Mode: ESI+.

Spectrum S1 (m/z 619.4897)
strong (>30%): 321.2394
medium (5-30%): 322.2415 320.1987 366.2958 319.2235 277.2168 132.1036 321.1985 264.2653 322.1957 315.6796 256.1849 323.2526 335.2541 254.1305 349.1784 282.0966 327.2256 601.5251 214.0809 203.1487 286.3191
Ion formula probably C36H68NaO6+. A better scan would help confirm this. Estimated probability 0.80. Retention time: 468 s.
Peaks:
- 277.2168: C18H29O2+
- 319.2235: C18H32NaO3+
- 321.2394: C18H34NaO3+

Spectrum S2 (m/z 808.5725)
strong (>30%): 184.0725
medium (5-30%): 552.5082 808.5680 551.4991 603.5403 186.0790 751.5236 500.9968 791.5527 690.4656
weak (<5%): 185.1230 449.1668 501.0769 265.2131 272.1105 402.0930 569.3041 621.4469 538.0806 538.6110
Ion formula probably C42H83NO11P+. Likely class: Glycerophospholipids. A better scan would help confirm this. Estimated probability 0.82. Retention time: 470 s.

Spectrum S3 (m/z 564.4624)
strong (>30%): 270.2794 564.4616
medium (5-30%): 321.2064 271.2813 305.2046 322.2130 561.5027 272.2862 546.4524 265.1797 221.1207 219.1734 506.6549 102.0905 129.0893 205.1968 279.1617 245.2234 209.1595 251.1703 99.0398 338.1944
Ion formula probably C34H62NO5+. Estimated probability 0.59. Retention time: 497 s.
Peaks:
- 102.0905: C5H12NO+
- 221.1207: C16H15N+•
- 265.1797: C16H25O3+
- 270.2794: C17H36NO+
- 321.2064: C19H29O4+
- 322.2130: C19H30O4+•
- 546.4524: C34H60NO4+ (H2O lost)
- 564.4616: precursor

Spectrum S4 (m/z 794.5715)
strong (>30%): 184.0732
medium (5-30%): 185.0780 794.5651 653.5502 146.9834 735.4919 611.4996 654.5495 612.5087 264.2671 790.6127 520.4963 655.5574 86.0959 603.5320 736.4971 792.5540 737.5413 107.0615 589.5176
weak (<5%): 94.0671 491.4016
Ion formula probably C45H81NO8P+. Likely class: Glycerophospholipids. Estimated probability 0.75. Retention time: 555 s.
Peaks:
- 86.0959: C5H12N+
- 589.5176: C38H69O4+
- 611.4996: C33H72O7P+
- 654.5495: C42H72NO4+
- 794.5651: precursor

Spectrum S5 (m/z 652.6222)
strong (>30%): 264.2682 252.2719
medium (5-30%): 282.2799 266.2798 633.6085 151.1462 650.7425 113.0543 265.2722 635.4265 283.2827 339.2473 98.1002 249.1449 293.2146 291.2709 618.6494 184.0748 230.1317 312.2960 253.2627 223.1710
Probably Cer 41:1;O3, C41H81NO4, as [M+H]+. Some main peaks are unassigned, so the spectrum may be mixed. Retention time: 639 s.

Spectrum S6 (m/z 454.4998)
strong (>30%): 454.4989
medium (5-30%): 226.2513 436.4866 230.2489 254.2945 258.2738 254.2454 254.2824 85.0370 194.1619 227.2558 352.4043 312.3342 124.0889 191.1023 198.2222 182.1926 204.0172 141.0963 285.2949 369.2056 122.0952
Ion formula probably C30H64NO+. A better scan would help confirm this. Retention time: 664 s.

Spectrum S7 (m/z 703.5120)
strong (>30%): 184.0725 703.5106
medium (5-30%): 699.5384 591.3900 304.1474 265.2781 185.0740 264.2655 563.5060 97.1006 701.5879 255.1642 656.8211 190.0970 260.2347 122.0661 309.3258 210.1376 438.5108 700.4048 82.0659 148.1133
By mass alone: 97.1006 C7H13+, 82.0659 C5H8N+. Formula: undetermined. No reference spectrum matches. Retention time: 670 s.

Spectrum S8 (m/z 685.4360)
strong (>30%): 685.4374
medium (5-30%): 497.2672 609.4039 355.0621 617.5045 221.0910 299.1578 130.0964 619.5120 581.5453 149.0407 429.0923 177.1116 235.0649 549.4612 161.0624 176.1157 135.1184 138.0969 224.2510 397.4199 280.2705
Ion formula C42H63NaO4P+; adduct and structure open. This ion alone may not settle the call. Retention time: 695 s.

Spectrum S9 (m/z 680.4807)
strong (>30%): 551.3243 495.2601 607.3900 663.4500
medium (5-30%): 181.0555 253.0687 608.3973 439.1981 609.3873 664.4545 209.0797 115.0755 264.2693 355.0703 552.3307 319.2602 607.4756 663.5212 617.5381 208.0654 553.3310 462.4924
Ion formula probably C42H67NO4P+. Retention time: 697 s.

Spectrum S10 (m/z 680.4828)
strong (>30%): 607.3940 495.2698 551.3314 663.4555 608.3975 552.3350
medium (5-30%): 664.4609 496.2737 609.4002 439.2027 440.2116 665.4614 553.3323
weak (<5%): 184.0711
Likely Tris(2,4-di-tert-butylphenyl)phosphate, CC(C)(C)c1ccc(OP(=O)(Oc2ccc(C(C)(C)C)cc2C(C)(C)C)Oc2ccc(C(C)(C)C)cc2C(C)(C)C)c(C(C)(C)C)c1 (C42H63O4P, [M+NH4]+). Likely class: Organic phosphoric acids and derivatives. Estimated probability 0.80. Retention time: 703 s.
Candidates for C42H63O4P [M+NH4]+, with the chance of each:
- Tris(2,4-di-tert-butylphenyl)phosphate, CC(C)(C)c1ccc(OP(=O)(Oc2ccc(C(C)(C)C)cc2C(C)(C)C)Oc2ccc(C(C)(C)C)cc2C(C)(C)C)c(C(C)(C)C)c1: 80%
- something else: 20%
Peaks:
- 439.2027: C26H32O4P+
- 551.3314: C34H48O4P+
- 607.3940: C38H56O4P+ (C4H11N lost)
- 663.4555: C42H64O4P+ (NH3 lost)
- 664.4609: C42H65O4P+•

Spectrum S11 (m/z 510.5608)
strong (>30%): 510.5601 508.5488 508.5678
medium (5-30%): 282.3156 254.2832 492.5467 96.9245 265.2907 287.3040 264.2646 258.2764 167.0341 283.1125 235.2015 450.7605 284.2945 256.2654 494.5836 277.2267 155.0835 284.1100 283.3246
Ion formula probably C34H72NO+. Retention time: 717 s.

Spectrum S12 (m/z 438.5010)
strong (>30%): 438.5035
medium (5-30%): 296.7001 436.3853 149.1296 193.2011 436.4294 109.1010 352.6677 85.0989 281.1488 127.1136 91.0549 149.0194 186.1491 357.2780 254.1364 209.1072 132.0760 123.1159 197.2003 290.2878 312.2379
By mass alone: 109.1010 C8H13+, 91.0549 C7H7+. Formula: undetermined. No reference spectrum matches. Retention time: 722 s.

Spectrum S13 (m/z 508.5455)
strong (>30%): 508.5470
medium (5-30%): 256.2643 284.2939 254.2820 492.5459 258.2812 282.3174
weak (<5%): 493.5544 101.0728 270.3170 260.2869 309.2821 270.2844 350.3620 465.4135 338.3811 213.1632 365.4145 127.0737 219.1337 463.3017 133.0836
Ion formula probably C34H70NO+. Retention time: 726 s.

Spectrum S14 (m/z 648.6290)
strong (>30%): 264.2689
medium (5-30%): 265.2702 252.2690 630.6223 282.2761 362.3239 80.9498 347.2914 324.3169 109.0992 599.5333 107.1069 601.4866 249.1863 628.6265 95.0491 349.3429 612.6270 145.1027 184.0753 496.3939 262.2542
Likely formula C42H81NO3 ([M+H]+, ion C42H82NO3+). Likely class: Sphingolipids. Estimated probability 0.95. Retention time: 727 s.
Peaks:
- 95.0491: C6H7O+
- 249.1863: C16H25O2+
- 252.2690: C17H34N+
- 262.2542: C18H32N+
- 264.2689: C18H34N+
- 630.6223: C42H80NO2+ (H2O lost)

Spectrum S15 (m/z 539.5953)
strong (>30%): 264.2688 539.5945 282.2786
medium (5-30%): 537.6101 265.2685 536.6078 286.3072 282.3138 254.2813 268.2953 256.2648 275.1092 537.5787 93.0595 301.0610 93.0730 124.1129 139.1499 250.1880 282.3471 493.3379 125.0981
By mass alone: 124.1129 C8H14N+. Formula: undetermined. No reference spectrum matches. Retention time: 734 s.

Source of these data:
Study organism: Homo sapiens
Instrument: maXis
Material: fermented food
Food sample: FF6
Dataset: CF Sputum vs. Food
